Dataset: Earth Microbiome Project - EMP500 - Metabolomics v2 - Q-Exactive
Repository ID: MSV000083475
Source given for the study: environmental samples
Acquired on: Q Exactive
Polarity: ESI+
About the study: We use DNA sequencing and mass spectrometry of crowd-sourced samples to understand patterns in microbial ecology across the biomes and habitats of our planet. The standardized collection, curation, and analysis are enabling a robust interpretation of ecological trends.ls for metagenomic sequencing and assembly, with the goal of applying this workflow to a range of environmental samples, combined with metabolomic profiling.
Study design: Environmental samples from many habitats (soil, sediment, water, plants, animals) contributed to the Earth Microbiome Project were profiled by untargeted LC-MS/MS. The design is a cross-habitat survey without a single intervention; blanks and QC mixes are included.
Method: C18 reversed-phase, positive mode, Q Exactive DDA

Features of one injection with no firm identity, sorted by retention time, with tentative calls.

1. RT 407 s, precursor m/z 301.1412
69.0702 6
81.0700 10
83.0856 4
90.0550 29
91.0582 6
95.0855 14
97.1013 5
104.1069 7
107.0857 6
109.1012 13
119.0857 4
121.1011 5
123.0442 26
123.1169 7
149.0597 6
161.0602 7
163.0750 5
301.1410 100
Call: Best ion formula, uncertain: C16H22NaO4+. This scan alone may not settle the call.
Annotated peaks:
- 69.0702: C5H9+
- 81.0700: C6H9+
- 83.0856: C6H11+
- 95.0855: C7H11+
- 97.1013: C7H13+
- 107.0857: C8H11+
- 109.1012: C8H13+
- 119.0857: C9H11+
- 123.0442: C7H7O2+
- 123.1169: C9H15+
- 149.0597: C9H9O2+
- 161.0602: C10H9O2+
- 163.0750: C10H11O2+
- 301.1410: precursor

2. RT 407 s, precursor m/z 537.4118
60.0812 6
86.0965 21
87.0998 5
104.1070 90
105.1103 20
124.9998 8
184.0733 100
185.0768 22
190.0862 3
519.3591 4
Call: A weak lead: LPC O-20:1, C28H58NO6P, [M+H]+. What was isolated is the M+1 isotope of that ion.

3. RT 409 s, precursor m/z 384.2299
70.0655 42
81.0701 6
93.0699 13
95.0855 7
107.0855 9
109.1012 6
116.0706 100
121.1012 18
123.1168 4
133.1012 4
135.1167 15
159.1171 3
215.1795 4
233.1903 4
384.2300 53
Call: Low-mass fragments fit 116.0706 C5H10NO2+, 109.1012 C8H13+, 107.0855 C8H11+, 95.0855 C7H11+, 93.0699 C7H9+, 81.0701 C6H9+, 70.0655 C4H8N+. Commonly read as 70.0655 (proline immonium), though other structures fit. Ranked ion formulas (unconfirmed): C20H35NO4P+ (97% of fragment height).
